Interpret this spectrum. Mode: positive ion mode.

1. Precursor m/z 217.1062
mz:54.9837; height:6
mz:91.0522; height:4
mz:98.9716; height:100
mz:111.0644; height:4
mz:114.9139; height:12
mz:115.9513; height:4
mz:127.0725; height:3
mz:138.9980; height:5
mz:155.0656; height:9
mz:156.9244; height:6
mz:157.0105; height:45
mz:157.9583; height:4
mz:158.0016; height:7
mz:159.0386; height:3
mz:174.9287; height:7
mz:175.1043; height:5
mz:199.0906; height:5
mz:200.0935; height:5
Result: Ion formula probably C10H17O5+. The call may need more than this one scan. Much of the strong signal is not assigned to this ion. Elutes at 5 s.

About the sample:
Species named by the depositors: Homo sapiens
Study design: Obese subfertile women underwent a very low energy diet with liquid meal replacement or standard dietary counseling and education. Plasma was profiled before and after the intervention to assess metabolic effects of weight reduction.
Dataset: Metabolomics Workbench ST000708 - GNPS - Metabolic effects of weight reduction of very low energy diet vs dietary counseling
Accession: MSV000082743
